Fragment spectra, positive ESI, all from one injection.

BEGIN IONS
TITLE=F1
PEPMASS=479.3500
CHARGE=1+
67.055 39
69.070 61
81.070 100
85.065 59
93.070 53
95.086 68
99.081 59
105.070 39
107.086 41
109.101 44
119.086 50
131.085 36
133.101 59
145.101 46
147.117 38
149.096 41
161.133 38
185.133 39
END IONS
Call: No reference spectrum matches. Formula candidates: C32H47O3+ (score 0.49, explains 100%); C25H52O6P+ (score 0.21, explains 100%); C27H47N2O5+ (score 0.09, explains 100%). Low-mass fragments fit 161.133 C12H17+, 147.117 C11H15+, 145.101 C11H13+, 133.101 C10H13+, 131.085 C10H11+, 119.086 C9H11+, 109.101 C8H13+, 107.086 C8H11+, 105.070 C8H9+, 95.086 C7H11+, 93.070 C7H9+, 81.070 C6H9+, 69.070 C5H9+, 67.055 C5H7+. Eluted at 259 s.

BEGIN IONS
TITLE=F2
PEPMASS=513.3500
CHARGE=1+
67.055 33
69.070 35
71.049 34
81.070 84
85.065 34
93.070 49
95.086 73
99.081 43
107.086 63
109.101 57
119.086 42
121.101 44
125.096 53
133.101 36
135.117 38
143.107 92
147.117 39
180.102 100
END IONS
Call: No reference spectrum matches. No formula scored well. Low-mass fragments fit 147.117 C11H15+, 133.101 C10H13+, 119.086 C9H11+, 109.101 C8H13+, 107.086 C8H11+, 95.086 C7H11+, 93.070 C7H9+, 81.070 C6H9+, 69.070 C5H9+, 67.055 C5H7+. Eluted at 260 s.

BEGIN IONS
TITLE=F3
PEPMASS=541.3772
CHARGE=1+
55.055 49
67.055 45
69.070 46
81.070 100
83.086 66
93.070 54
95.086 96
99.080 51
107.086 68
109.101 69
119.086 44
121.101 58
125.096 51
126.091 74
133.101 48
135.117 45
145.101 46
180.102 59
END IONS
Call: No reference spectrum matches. No formula scored well. Low-mass fragments fit 145.101 C11H13+, 133.101 C10H13+, 119.086 C9H11+, 109.101 C8H13+, 107.086 C8H11+, 95.086 C7H11+, 93.070 C7H9+, 83.086 C6H11+, 81.070 C6H9+, 69.070 C5H9+, 67.055 C5H7+, 55.055 C4H7+. Eluted at 262 s.

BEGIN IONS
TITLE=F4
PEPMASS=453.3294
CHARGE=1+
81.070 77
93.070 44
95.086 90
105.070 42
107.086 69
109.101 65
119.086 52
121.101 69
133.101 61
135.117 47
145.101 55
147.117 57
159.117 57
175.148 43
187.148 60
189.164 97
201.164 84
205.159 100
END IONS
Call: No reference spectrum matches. Formula candidates: C25H45N2O5+ (score 0.11, explains 100%). Low-mass fragments fit 159.117 C12H15+, 147.117 C11H15+, 145.101 C11H13+, 133.101 C10H13+, 119.086 C9H11+, 109.101 C8H13+, 107.086 C8H11+, 105.070 C8H9+, 95.086 C7H11+, 93.070 C7H9+, 81.070 C6H9+. Eluted at 270 s.

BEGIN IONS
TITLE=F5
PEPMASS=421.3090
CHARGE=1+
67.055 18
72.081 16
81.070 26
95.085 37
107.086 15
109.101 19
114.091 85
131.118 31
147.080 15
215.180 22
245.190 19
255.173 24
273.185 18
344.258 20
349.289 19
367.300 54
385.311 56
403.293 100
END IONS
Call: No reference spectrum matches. No formula scored well. Low-mass fragments fit 109.101 C8H13+, 107.086 C8H11+, 95.085 C7H11+, 81.070 C6H9+, 72.081 C4H10N+, 67.055 C5H7+. Eluted at 271 s.

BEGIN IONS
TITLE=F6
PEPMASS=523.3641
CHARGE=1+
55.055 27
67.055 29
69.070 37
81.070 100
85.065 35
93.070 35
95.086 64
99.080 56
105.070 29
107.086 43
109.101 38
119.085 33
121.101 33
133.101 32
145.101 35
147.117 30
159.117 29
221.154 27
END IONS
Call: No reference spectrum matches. No formula scored well. Low-mass fragments fit 159.117 C12H15+, 147.117 C11H15+, 145.101 C11H13+, 133.101 C10H13+, 119.085 C9H11+, 109.101 C8H13+, 107.086 C8H11+, 105.070 C8H9+, 95.086 C7H11+, 93.070 C7H9+, 81.070 C6H9+, 69.070 C5H9+, 67.055 C5H7+, 55.055 C4H7+. Eluted at 259 s.

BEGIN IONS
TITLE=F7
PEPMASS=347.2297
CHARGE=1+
81.070 4 C6H9+
93.070 3 C7H9+
95.086 5 C7H11+
107.085 3 C8H11+
109.101 3 C8H13+
125.096 3 C8H13O+
130.065 5 C9H8N+
136.063 3 C7H8N2O+•
149.071 10 C8H9N2O+ (C12H22O2 lost)
175.087 6 C10H11N2O+ (C10H20O2 lost)
180.102 4 C10H14NO2+ (C10H17NO lost)
192.066 9 C10H10NO3+ (C10H21N lost)
218.081 14 C12H12NO3+ (C8H19N lost)
221.092 14 C11H13N2O3+ (C9H18 lost)
270.185 4 C18H24NO+ (C2H7NO2 lost)
287.212 7 C18H27N2O+ (C2H4O2 lost)
330.206 6 C20H28NO3+ (NH3 lost)
347.233 100 precursor
END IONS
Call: C20H31N2O3+; most likely C20H30N2O3 as [M+H]+. No structure assigned. Confidence 0.84. Eluted at 260 s.

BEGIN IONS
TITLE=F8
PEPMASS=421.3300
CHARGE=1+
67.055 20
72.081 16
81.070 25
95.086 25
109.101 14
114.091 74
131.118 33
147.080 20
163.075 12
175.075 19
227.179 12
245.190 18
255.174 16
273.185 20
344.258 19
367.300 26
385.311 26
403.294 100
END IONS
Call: Composition C26H45O4+; not identified further. Some main peaks are unassigned, so the spectrum may be mixed. Eluted at 272 s.

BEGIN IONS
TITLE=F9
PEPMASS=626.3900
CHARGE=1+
72.081 87
86.097 60
170.154 20 C10H20NO+
180.102 23 C10H14NO2+
196.112 10 C14H14N+
198.128 11 C14H16N+
254.117 57 C16H16NO2+
271.144 49
288.170 41 C18H24O3+•
299.138 17 C14H21NO6+•
303.170 35
304.173 10
316.166 15 C19H24O4+•
384.228 39
401.255 49 C21H37O7+
412.223 100
413.226 8
429.250 36 C22H37O8+ (C11H19NO2 lost)
END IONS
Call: Ion formula probably C33H56NO10+. Another ion of the same compound would help confirm this. Confidence 0.66. Eluted at 266 s.

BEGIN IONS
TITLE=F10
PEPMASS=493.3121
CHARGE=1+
81.070 100 C6H9+
85.065 42 C5H9O+
93.070 44 C7H9+
95.086 61 C7H11+
99.081 41 C6H11O+
107.086 47 C8H11+
109.101 34 C8H13+
119.086 46 C9H11+
121.101 37
133.101 46 C10H13+
145.101 44 C11H13+
149.096 54 C10H13O+
159.117 34 C12H15+
161.133 42 C12H17+
185.133 45 C14H17+
217.123 40 C14H17O2+
221.153 54 C14H21O2+
493.316 66 precursor
END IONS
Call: Ion formula probably C28H45O7+. Confidence 0.78. Eluted at 272 s.

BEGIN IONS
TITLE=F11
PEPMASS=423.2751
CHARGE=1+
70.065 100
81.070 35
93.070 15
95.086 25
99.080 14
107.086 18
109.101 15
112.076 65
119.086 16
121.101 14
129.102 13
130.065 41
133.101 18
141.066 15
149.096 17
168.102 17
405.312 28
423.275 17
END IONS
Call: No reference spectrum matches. Formula candidates: C25H35N4O2+ (score 0.13, explains 94%). Low-mass fragments fit 133.101 C10H13+, 130.065 C9H8N+, 119.086 C9H11+, 109.101 C8H13+, 107.086 C8H11+, 95.086 C7H11+, 93.070 C7H9+, 81.070 C6H9+, 70.065 C4H8N+. Eluted at 261 s.

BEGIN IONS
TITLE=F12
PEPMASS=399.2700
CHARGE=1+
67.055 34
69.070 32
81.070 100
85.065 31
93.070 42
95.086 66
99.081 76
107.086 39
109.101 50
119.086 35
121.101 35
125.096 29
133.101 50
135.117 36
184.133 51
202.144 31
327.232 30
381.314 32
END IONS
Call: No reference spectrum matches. No formula scored well. Low-mass fragments fit 133.101 C10H13+, 119.086 C9H11+, 109.101 C8H13+, 107.086 C8H11+, 95.086 C7H11+, 93.070 C7H9+, 81.070 C6H9+, 69.070 C5H9+, 67.055 C5H7+. Eluted at 264 s.

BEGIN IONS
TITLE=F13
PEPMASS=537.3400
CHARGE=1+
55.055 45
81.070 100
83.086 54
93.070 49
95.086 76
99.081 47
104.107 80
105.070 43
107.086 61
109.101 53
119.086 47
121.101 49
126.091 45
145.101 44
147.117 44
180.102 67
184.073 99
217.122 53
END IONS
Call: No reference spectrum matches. No formula scored well. Low-mass fragments fit 147.117 C11H15+, 145.101 C11H13+, 119.086 C9H11+, 109.101 C8H13+, 107.086 C8H11+, 105.070 C8H9+, 104.107 C5H14NO+, 95.086 C7H11+, 93.070 C7H9+, 83.086 C6H11+, 81.070 C6H9+, 55.055 C4H7+. Eluted at 261 s.

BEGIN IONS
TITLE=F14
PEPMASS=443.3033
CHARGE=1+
55.055 40 C4H7+
67.055 34 C5H7+
69.070 48 C5H9+
81.070 99 C6H9+
83.086 60 C6H11+
93.070 56 C7H9+
95.086 100 C7H11+
99.081 52 C6H11O+
105.070 39 C8H9+
107.086 58 C8H11+
109.101 58 C8H13+
119.086 52 C9H11+
121.101 51
133.101 47 C10H13+
145.101 35 C11H13+
149.096 44 C10H13O+
159.117 36 C12H15+
389.270 36 C24H37O4+ (3 H2O lost)
END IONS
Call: Ion formula probably C24H43O7+. Another ion of the same compound would help confirm this. Confidence 0.72. Eluted at 259 s.

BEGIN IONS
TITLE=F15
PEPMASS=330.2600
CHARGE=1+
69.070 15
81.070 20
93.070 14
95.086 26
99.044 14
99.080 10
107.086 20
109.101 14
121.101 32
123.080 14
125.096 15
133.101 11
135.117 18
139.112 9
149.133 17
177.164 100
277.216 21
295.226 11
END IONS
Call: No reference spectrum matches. No formula scored well. Low-mass fragments fit 109.101 C8H13+, 107.086 C8H11+, 95.086 C7H11+, 93.070 C7H9+, 81.070 C6H9+, 69.070 C5H9+. Eluted at 258 s.

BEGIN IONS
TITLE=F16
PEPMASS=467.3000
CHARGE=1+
67.055 40 C5H7+
81.070 100 C6H9+
83.086 43 C6H11+
85.065 62 C5H9O+
93.070 60 C7H9+
95.086 86 C7H11+
99.080 52 C6H11O+
105.070 49 C8H9+
107.086 54 C8H11+
119.086 56 C9H11+
121.101 50
131.085 45 C10H11+
133.101 61 C10H13+
145.101 49 C11H13+
147.117 44 C11H15+
395.257 52 C26H35O3+ (H8O4 lost)
413.266 54 C26H37O4+ (3 H2O lost)
431.278 41 C26H39O5+ (2 H2O lost)
END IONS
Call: Ion formula probably C26H43O7+. Confidence 0.81. Eluted at 259 s.

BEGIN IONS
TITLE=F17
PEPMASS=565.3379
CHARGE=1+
122.096 99 C8H12N+
124.076 6 C7H10NO+
126.091 10 C7H12NO+
136.076 6 C8H10NO+
136.112 9 C9H14N+
148.076 7 C9H10NO+
149.084 10
150.091 42 C9H12NO+
180.102 95 C10H14NO2+
245.165 19 C15H21N2O+
247.180 37 C15H23N2O+
257.165 40 C16H21N2O+
261.160 13 C15H21N2O2+
273.159 22 C16H21N2O2+
275.175 25 C16H23N2O2+
291.170 100 C16H23N2O3+
292.173 6
440.255 6 C25H34N3O4+ (C7H11NO lost)
END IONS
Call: Ion formula probably C32H45N4O5+. Confidence 0.74. Eluted at 265 s.

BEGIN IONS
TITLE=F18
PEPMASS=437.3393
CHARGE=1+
67.055 31 C5H7+
70.065 100 C4H8N+
81.070 39 C6H9+
95.086 27 C7H11+
109.101 20 C8H13+
112.076 74 C6H10NO+
115.087 51 C5H11N2O+
128.107 87 C7H14NO+
129.102 30 C6H13N2O+
145.134 69 C7H17N2O+
147.081 24 C10H11O+
171.113 44 C8H15N2O2+
229.195 22 C17H25+
257.190 59
401.279 41
401.319 22 C25H41N2O2+ (2 H2O lost)
419.287 27
419.328 64 C25H43N2O3+ (H2O lost)
END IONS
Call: C25H45N2O4+; most likely C25H44N2O4 as [M+H]+. No structure assigned. Confidence 0.80. Eluted at 265 s.

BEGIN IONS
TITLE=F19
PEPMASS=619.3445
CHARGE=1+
148.073 22 C7H11NNaO+
202.084 86
203.087 3
315.167 100
316.171 6
327.168 21
619.346 5 precursor
END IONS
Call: Likely Stercobilinogen, CCC1C(=O)NC(Cc2[nH]c(Cc3[nH]c(CC4NC(=O)C(C)C4CC)c(C)c3CCC(=O)O)c(CCC(=O)O)c2C)C1C (C33H48N4O6, [M+Na]+). Confidence 0.77. Eluted at 270 s.
Possible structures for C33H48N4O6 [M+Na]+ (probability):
Stercobilinogen, CCC1C(=O)NC(Cc2[nH]c(Cc3[nH]c(CC4NC(=O)C(C)C4CC)c(C)c3CCC(=O)O)c(CCC(=O)O)c2C)C1C (0.77)
not listed (0.23)

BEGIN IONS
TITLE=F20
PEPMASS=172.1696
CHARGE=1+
55.055 2 C4H7+ (C6H15NO lost)
57.070 6 C4H9+ (*CCCC)
67.055 3 C5H7+ (C5H15NO lost)
69.070 2 C5H9+ (C5H13NO lost)
71.086 3 C5H11+ (*CCCCC)
72.045 2 C3H6NO+ (C7H16 lost)
74.060 5 C3H8NO+ (C7H14 lost)
81.070 2 C6H9+ (C4H13NO lost)
83.086 2 C6H11+ (C4H11NO lost)
88.076 21 C4H10NO+ (*CCCC(N)=O)
89.071 2
95.086 2 C7H11+ (C3H11NO lost)
102.091 11 C5H12NO+ (*CCCCC(N)=O)
109.101 3 C8H13+ (C2H9NO lost)
116.107 3 C6H14NO+ (*CCCCCC(N)=O)
122.019 3
150.014 4
172.170 100 precursor
END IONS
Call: Likely Decanamide, CCCCCCCCCC(N)=O (C10H21NO, [M+H]+). Class: Fatty Acyls. Confidence 0.71. Eluted at 267 s.
Possible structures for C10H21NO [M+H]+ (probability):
Decanamide, CCCCCCCCCC(N)=O (0.71)
not listed (0.29)

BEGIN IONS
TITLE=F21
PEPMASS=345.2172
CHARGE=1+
123.055 3
146.060 23 C9H8NO+ (C11H21NO2 lost)
147.055 27 C8H7N2O+ (C12H22O2 lost)
161.071 7 C9H9N2O+ (C11H20O2 lost)
162.055 5 C9H8NO2+ (C11H21NO lost)
172.039 6 C10H6NO2+ (C10H23NO lost)
184.076 3
205.061 7 C10H9N2O3+ (C10H20 lost)
206.069 13 C10H10N2O3+•
207.076 7 C10H11N2O3+ (C10H18 lost)
216.066 5 C12H10NO3+ (C8H19N lost)
219.077 17 C11H11N2O3+ (C9H18 lost)
284.200 31 C19H26NO+ (CH3NO2 lost)
285.196 100 C18H25N2O+ (C2H4O2 lost)
286.199 6
299.211 3
327.205 4
345.217 91 precursor
END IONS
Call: C20H29N2O3+; most likely C20H28N2O3 as [M+H]+. No structure assigned. Confidence 0.86. Eluted at 265 s.

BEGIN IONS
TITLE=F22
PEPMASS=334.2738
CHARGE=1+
55.055 6 C4H7+
67.055 2 C5H7+
69.070 1
81.070 3 C6H9+
83.049 3 C5H7O+
93.070 2 C7H9+
95.086 3 C7H11+
101.060 8 C5H9O2+
107.086 2 C8H11+
109.101 2 C8H13+
119.086 1
121.101 2
135.117 2
210.112 5
234.222 38 C16H28N+ (C5H8O2 lost)
235.225 2
259.144 3
334.274 100 precursor
END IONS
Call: C21H36NO2+; most likely C21H35NO2 as [M+H]+. No structure assigned. Confidence 0.73. Eluted at 263 s.

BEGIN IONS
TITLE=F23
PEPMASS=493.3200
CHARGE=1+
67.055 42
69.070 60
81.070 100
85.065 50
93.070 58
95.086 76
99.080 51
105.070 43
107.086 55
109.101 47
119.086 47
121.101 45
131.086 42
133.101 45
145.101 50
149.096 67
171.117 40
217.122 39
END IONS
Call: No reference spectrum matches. Formula candidates: C25H49O7S+ (score 0.30, explains 100%). Low-mass fragments fit 171.117 C13H15+, 145.101 C11H13+, 133.101 C10H13+, 131.086 C10H11+, 119.086 C9H11+, 109.101 C8H13+, 107.086 C8H11+, 105.070 C8H9+, 95.086 C7H11+, 93.070 C7H9+, 81.070 C6H9+, 69.070 C5H9+, 67.055 C5H7+. Eluted at 258 s.

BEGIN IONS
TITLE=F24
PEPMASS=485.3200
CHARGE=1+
67.055 44 C5H7+
81.070 84 C6H9+
83.086 40 C6H11+
93.070 54 C7H9+
95.086 85 C7H11+
105.070 39 C8H9+
107.086 54 C8H11+
109.101 53 C8H13+
119.085 44 C9H11+
121.101 58
133.101 56 C10H13+
145.101 44 C11H13+
147.117 43 C11H15+
149.096 45 C10H13O+
180.102 100
184.133 60
202.144 42
360.145 45
END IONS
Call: Ion formula probably C28H46NaO5+. Another ion of the same compound would help confirm this. Confidence 0.70. Eluted at 262 s.

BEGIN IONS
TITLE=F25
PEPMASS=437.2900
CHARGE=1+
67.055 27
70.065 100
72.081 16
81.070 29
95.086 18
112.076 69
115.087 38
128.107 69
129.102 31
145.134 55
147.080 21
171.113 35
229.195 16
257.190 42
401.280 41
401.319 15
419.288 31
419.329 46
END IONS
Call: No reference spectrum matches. Formula candidates: C26H37N4O2+ (score 0.09, explains 80%). Low-mass fragments fit 115.087 C5H11N2O+, 95.086 C7H11+, 81.070 C6H9+, 72.081 C4H10N+, 70.065 C4H8N+, 67.055 C5H7+. Eluted at 264 s.

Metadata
Source: Homo sapiens
Acquired on: Q Exactive
Preparation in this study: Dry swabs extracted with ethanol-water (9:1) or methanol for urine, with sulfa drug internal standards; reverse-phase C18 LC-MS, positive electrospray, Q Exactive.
Extract: ethanol-water (9:1)
Material: feces
Method: C18 positive ESI, Q Exactive
Clinical group: healthy
Title: Amerindians UrbanizationGradient
